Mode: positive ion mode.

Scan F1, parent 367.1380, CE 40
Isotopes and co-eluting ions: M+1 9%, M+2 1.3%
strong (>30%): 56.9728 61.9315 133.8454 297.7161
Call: Ion formula probably C10H29N2O8P2+. Another ion of the same compound would help confirm this. Much of the strong signal is not assigned to this ion. Eluted at 11.5 min.

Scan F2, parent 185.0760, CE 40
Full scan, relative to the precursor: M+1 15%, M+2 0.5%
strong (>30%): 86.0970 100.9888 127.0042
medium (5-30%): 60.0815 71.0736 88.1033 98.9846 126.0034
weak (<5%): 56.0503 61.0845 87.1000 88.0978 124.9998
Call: Likely Phosphocholine, C[N+](C)(C)CCOP(=O)([O-])O (C5H15NO4P, [M]+). What was isolated is the M+1 isotope of that ion. (p = 0.78). Eluted at 11.5 min.

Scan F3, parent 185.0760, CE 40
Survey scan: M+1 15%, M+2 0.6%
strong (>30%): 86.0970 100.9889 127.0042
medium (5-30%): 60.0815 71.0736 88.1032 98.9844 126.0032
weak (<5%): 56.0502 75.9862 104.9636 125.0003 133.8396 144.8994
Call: Likely Phosphocholine, C[N+](C)(C)CCOP(=O)([O-])O (C5H15NO4P, [M]+). What was isolated is the M+1 isotope of that ion. (p = 0.77). Eluted at 11.5 min.

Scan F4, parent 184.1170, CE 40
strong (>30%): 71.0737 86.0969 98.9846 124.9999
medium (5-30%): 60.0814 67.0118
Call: Unassigned. The spectrum may be mixed. Eluted at 11.5 min.

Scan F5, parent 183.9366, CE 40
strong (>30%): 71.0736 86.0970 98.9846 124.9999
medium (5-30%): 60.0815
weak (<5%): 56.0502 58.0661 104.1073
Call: Unknown. The spectrum may be mixed. Eluted at 11.6 min.

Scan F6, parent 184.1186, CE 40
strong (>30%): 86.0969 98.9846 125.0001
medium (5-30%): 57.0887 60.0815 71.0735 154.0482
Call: Unassigned. The spectrum may be mixed. Eluted at 11.6 min.

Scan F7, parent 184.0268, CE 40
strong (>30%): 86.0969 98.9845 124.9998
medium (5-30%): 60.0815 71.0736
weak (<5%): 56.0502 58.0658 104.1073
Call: Unassigned. The spectrum may be mixed. Eluted at 11.6 min.

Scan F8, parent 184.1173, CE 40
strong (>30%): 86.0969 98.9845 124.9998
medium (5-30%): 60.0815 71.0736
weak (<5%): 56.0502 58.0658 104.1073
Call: Not annotated. The spectrum may be mixed. Eluted at 11.6 min.

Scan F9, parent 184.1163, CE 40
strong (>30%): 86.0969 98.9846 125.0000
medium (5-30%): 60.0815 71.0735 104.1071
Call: Unassigned. The spectrum may be mixed. Eluted at 11.7 min.

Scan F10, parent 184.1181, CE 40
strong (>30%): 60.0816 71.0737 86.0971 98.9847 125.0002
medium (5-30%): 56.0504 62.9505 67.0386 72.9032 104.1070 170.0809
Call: Unassigned. The spectrum may be mixed. Eluted at 11.7 min.

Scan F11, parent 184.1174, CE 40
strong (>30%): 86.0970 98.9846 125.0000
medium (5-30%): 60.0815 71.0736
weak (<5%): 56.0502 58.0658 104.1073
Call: Unknown. The spectrum may be mixed. Eluted at 11.7 min.

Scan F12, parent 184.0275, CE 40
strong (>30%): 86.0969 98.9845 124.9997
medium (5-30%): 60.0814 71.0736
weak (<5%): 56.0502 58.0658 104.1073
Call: No annotation. The spectrum may be mixed. Eluted at 11.8 min.

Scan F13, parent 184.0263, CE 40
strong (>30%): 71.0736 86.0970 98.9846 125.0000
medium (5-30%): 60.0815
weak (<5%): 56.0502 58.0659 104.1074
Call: Not annotated. The spectrum may be mixed. Eluted at 11.9 min.

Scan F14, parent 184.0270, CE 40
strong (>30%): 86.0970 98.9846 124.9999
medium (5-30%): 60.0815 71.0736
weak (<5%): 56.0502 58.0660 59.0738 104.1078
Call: Unknown. The spectrum may be mixed. Eluted at 12.0 min.

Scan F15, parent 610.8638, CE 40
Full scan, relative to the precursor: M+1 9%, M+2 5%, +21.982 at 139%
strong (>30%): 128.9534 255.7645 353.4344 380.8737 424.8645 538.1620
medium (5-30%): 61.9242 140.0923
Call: Reads as inorganic or metal-containing ion. (p = 0.65). Eluted at 24.5 min.

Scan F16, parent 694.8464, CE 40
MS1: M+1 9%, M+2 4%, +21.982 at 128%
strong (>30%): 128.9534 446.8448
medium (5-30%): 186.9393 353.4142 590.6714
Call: Reads as inorganic or metal-containing ion. (p = 0.80). Eluted at 24.6 min.

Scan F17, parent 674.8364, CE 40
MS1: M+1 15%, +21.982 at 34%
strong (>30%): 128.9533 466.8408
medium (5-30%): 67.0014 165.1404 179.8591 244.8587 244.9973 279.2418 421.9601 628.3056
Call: Reads as inorganic or metal-containing ion. This scan alone may not settle the call. (p = 0.78). Eluted at 24.7 min.

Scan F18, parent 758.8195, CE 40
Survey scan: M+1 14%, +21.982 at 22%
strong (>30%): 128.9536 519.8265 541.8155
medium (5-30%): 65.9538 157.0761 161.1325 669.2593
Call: No annotation. Eluted at 24.7 min.

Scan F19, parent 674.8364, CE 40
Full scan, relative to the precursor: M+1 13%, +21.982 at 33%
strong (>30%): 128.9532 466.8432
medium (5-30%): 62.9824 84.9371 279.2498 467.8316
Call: Reads as inorganic or metal-containing ion. (p = 0.80). Eluted at 24.7 min.

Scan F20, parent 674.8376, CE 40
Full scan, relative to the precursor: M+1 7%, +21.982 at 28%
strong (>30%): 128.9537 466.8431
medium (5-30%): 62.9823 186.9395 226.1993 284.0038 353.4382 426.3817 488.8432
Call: Reads as inorganic or metal-containing ion. (p = 0.80). Eluted at 24.8 min.

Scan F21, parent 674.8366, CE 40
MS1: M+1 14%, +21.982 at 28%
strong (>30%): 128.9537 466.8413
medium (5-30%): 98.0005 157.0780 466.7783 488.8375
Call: Reads as inorganic or metal-containing ion. This scan alone may not settle the call. (p = 0.78). Eluted at 24.8 min.

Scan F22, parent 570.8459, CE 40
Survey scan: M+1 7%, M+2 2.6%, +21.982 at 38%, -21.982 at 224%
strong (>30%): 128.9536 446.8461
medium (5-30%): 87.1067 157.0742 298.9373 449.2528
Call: Reads as inorganic or metal-containing ion. (p = 0.65). Eluted at 24.8 min.

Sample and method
MS platform: Thermo Q Exactive Orbitrap
Run type: medium control
Material: DMEM with 10% fetal bovine serum
This injection: group: VEH; chromatography: HILIC; SeQuant ZIC-pHILIC 5um polymer, 150x2.1mm
Study: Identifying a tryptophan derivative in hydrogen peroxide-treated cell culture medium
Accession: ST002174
